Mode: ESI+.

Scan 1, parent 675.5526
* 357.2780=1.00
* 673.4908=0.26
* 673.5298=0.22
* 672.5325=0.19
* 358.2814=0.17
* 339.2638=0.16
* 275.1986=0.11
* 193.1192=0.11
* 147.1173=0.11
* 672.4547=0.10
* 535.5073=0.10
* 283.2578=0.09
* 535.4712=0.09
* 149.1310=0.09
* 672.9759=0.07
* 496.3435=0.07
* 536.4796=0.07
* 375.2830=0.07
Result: Tentative composition C42H75O6+. (p = 0.78). Retention 12.5 min.
Peak formulas, by exact mass: 535.5073 = C35H67O3+ loss of C7H8O3; 535.4712 = C34H63O4+ loss of C8H12O2; 375.2830 = C24H39O3+; 357.2780 = C24H37O2+; 339.2638 = C24H35O+; 275.1986 = C18H27O2+; 193.1192 = C12H17O2+; 149.1310 = C11H17+; 147.1173 = C11H15+

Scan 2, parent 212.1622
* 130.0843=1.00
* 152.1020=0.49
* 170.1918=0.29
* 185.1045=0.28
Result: The ion is C12H22NO2+. A better scan would help confirm this. Retention 12.5 min.

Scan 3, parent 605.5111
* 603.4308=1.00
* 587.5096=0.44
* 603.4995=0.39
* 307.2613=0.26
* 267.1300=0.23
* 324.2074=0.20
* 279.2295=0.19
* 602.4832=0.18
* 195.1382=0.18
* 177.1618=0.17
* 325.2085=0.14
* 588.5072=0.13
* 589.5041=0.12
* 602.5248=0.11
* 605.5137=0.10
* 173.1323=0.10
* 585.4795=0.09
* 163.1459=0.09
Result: Tentative composition C38H69O5+. A better scan would help confirm this. Retention 12.5 min.

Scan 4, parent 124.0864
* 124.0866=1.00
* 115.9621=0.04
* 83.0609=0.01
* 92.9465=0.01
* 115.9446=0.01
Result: The ion is C6H10N3+. A better scan would help confirm this. Retention 12.6 min.

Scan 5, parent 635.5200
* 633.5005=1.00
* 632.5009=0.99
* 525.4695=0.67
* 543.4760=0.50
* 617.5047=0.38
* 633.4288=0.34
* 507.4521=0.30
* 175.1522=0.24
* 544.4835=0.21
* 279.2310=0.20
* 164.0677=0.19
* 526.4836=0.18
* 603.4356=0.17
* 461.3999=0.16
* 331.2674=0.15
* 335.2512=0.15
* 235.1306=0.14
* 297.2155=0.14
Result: Tentative composition C39H71O6+. Retention 12.6 min.

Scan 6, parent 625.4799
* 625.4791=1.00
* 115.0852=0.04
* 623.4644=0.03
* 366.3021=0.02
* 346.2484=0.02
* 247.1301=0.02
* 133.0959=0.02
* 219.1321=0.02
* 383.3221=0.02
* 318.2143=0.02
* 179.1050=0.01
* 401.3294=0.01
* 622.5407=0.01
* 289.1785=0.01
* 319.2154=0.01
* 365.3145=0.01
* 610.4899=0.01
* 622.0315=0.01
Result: Tentative composition C40H65O5+. A better scan would help confirm this. Retention 12.7 min.

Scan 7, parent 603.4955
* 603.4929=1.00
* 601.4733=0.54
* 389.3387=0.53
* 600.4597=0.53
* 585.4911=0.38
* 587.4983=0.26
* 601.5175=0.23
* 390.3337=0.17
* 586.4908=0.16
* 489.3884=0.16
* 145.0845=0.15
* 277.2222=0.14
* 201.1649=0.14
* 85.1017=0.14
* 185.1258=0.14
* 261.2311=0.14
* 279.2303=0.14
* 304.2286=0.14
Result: Tentative composition C38H67O5+. Retention 12.7 min.

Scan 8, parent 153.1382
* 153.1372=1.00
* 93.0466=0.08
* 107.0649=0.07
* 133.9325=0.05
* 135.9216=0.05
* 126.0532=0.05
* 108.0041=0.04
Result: Tentative composition C9H17N2+. A better scan would help confirm this. Retention 12.7 min.

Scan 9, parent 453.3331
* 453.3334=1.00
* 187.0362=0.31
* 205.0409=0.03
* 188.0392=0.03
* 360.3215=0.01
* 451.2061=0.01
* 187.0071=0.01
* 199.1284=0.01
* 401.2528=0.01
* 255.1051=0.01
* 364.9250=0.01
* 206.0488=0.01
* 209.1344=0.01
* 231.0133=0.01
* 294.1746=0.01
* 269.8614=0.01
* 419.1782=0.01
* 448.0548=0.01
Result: Tentative composition C30H45O3+. A better scan would help confirm this. (p = 0.70). Retention 12.8 min.
Peak formulas, by exact mass: 453.3334 = C30H45O3+ precursor; 187.0362 = C11H7O3+

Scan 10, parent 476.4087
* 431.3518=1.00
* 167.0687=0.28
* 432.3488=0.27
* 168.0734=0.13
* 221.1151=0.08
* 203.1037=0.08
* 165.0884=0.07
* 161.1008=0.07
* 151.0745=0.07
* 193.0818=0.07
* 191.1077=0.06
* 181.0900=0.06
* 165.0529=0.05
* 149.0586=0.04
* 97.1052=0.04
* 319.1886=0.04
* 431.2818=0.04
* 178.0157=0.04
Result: Tentative composition C30H54NO3+. A better scan would help confirm this. (p = 0.74). Retention 12.8 min.
Peak formulas, by exact mass: 432.3488 = C27H46NO3+ loss of C3H8; 431.3518 = C28H47O3+ loss of C2H7N; 221.1151 = C13H17O3+; 203.1037 = C13H15O2+; 191.1077 = C12H15O2+; 167.0687 = C9H11O3+; 165.0884 = C10H13O2+; 165.0529 = C9H9O3+; 151.0745 = C9H11O2+; 149.0586 = C9H9O2+

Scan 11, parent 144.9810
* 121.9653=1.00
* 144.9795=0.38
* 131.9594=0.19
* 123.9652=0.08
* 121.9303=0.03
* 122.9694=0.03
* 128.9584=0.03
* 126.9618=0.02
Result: Likely inorganic or metal-containing ion. (p = 0.80). Retention 12.8 min.

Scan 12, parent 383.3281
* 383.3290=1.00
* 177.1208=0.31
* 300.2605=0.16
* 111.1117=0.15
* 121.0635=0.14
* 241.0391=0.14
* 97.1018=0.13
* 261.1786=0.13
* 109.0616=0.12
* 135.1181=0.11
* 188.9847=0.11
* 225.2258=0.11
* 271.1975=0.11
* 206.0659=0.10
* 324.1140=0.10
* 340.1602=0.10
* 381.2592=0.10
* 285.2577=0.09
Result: Tentative composition C27H43O+. A better scan would help confirm this. Retention 12.9 min.

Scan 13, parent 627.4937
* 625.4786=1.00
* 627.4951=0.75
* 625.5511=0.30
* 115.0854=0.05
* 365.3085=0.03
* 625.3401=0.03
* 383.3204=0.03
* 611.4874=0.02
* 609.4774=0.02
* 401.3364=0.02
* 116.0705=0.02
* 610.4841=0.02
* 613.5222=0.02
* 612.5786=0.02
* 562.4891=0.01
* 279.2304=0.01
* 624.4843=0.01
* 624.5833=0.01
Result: Tentative composition C40H67O5+. A better scan would help confirm this. Retention 12.9 min.

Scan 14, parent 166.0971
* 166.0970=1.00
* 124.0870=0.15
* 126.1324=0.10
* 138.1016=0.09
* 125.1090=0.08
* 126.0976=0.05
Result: C8H12N3O+; most likely C8H11N3O as [M+H]+. No structure assigned. A better scan would help confirm this. (p = 0.77). Retention 12.9 min.
Peak formulas, by exact mass: 166.0970 = C8H12N3O+ precursor; 138.1016 = C7H12N3+ loss of CO; 124.0870 = C6H10N3+ loss of C2H2O

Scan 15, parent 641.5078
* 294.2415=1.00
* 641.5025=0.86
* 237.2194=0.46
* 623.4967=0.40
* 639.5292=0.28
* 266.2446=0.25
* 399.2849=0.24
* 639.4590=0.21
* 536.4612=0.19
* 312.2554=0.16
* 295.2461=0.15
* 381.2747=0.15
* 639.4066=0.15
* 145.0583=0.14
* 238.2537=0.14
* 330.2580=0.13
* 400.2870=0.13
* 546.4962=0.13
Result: C36H69N2O7+; most likely C36H68N2O7 as [M+H]+. No structure assigned. Class: Carboxylic acids and derivatives. (p = 0.91). Retention 12.9 min.
Peak formulas, by exact mass: 641.5025 = C36H69N2O7+ precursor; 623.4967 = C36H67N2O6+ loss of H2O; 536.4612 = C33H62NO4+ loss of C3H7NO3; 399.2849 = C21H39N2O5+; 381.2747 = C21H37N2O4+; 294.2415 = C18H32NO2+; 266.2446 = C17H32NO+; 238.2537 = C16H32N+; 237.2194 = C16H29O+; 145.0583 = C5H9N2O3+
Structure candidates for C36H68N2O7 [M+H]+, most likely first: Topostin D (D640), CCCCCCCCCCCCCC(CC(=O)NCC(=O)NC(CO)C(=O)O)OC(=O)CCCCCCCCCCCC(C)C: 0.14; CC(C)CCCCCCCCCCCC(=O)OC(CCCCCCCCCCC(C)C)CC(=O)NCC(=O)NC(CO)C(=O)O: 0.14; NAGlySer 15:0/16:0, CCCCCCCCCCCCCCC(=O)OC(CCCCCCCC)CCCCCCC(=O)NCC(=O)NC(CO)C(=O)O: 0.04; none of these: 0.68

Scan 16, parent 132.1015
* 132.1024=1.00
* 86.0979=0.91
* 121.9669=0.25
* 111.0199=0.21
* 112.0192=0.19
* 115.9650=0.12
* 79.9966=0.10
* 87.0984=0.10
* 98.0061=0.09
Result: The ion is C6H14NO2+. A better scan would help confirm this. Retention 13.0 min.

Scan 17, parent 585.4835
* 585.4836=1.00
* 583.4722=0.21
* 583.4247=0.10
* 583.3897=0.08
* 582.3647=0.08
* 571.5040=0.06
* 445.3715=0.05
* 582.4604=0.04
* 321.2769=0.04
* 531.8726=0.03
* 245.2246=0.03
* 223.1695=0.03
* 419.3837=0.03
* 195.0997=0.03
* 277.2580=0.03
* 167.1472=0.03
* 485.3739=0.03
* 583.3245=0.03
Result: Tentative composition C38H65O4+. A better scan would help confirm this. Retention 13.0 min.

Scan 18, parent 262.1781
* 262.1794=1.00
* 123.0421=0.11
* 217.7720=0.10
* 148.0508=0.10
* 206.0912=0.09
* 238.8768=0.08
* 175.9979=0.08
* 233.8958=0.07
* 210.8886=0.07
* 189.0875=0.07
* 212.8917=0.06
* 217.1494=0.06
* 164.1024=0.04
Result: Tentative composition C16H24NO2+. A better scan would help confirm this. Retention 13.1 min.

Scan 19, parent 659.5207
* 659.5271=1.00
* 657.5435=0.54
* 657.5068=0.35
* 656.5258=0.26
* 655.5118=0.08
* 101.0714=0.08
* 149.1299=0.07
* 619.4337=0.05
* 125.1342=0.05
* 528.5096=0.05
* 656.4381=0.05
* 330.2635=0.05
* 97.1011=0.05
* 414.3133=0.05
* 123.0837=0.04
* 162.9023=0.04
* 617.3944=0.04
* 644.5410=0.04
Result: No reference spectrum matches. No confident formula. Low-mass fragments fit 101.0714 C4H9N2O+, 97.1011 C7H13+. Retention 13.1 min.

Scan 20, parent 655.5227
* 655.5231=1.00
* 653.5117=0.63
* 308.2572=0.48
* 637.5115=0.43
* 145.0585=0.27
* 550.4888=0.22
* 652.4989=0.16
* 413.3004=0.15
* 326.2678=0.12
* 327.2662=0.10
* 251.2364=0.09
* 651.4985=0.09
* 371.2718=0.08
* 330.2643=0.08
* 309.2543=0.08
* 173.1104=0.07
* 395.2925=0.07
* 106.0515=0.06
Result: The ion is C37H71N2O7+. (p = 1.00). Retention 13.2 min.
Peak formulas, by exact mass: 655.5231 = C37H71N2O7+ precursor; 637.5115 = C37H69N2O6+ loss of H2O; 413.3004 = C22H41N2O5+; 395.2925 = C22H39N2O4+; 330.2643 = C18H36NO4+; 327.2662 = C23H35O+; 326.2678 = C19H36NO3+; 308.2572 = C19H34NO2+; 251.2364 = C17H31O+; 145.0585 = C5H9N2O3+

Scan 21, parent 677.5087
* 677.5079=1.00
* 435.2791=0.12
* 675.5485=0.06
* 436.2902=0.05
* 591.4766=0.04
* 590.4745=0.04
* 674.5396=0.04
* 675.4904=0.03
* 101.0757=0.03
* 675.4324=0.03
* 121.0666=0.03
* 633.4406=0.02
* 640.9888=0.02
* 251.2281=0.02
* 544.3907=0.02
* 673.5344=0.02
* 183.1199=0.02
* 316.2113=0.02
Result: C37H70N2NaO7+; most likely C37H70N2O7 as [M+Na]+. No structure assigned. A better scan would help confirm this. (p = 0.81). Retention 13.2 min.
Peak formulas, by exact mass: 677.5079 = C37H70N2NaO7+ precursor; 633.4406 = C34H62N2NaO7+ loss of C3H8; 544.3907 = C31H55NNaO5+ loss of C6H15NO2; 435.2791 = C22H40N2NaO5+; 316.2113 = C16H30NO5+
Structure candidates for C37H70N2O7 [M+Na]+, most likely first: CC(C)CCCCCCCCCCCC(=O)OC(CCCCCCCCCCCC(C)C)CC(=O)NCC(=O)NC(CO)C(=O)O: 0.35; NAGlySer 15:0/17:0, CCCCCCCCCCCCCCC(=O)OC(CCCCCCCC)CCCCCCCC(=O)NCC(=O)NC(CO)C(=O)O: 0.08; CCCC(C)CCCCCCCCCC(CC(=O)NCC(=O)NC(CO)C(=O)O)OC(=O)CCCCCCCCCCCC(C)C: 0.05; none of these: 0.52

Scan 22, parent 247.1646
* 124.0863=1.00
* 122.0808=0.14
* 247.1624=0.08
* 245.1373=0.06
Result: Tentative composition C12H19N6+. A better scan would help confirm this. (p = 0.90). Retention 13.2 min.
Peak formulas, by exact mass: 247.1624 = C12H19N6+ precursor; 124.0863 = C6H10N3+ loss of C6H9N3

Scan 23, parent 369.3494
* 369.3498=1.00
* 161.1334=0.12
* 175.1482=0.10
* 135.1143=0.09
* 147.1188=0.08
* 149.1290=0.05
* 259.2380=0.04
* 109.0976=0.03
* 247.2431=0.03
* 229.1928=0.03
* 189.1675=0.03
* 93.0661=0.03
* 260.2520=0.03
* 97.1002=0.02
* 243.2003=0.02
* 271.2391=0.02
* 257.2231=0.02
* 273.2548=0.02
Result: Tentative composition C27H45+. Retention 13.3 min.

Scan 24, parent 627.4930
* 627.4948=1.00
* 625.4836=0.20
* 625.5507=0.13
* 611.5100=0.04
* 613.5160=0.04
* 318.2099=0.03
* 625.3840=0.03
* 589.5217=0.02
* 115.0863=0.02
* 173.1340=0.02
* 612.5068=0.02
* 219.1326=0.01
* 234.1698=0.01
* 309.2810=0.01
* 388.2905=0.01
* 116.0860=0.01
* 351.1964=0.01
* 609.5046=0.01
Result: Tentative composition C40H67O5+. A better scan would help confirm this. Retention 13.3 min.

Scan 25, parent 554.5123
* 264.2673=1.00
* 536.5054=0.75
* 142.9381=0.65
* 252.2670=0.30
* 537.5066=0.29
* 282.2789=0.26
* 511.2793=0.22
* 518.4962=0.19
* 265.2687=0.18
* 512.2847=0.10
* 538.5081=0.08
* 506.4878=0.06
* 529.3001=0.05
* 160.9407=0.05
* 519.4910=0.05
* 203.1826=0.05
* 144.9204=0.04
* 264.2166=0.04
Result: C34H68NO4+; most likely C34H67NO4 as [M+H]+. No structure assigned. A better scan would help confirm this. (p = 0.76). Retention 13.3 min.
Peak formulas, by exact mass: 536.5054 = C34H66NO3+ loss of H2O; 506.4878 = C33H64NO2+ loss of CH4O2; 282.2789 = C18H36NO+; 264.2673 = C18H34N+; 252.2670 = C17H34N+

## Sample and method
Source: Mus musculus
Acquired on: maXis
Preparation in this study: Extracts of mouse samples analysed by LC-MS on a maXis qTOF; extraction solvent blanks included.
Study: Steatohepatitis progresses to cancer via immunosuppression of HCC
Tags: HCC, NAFLD, NASH
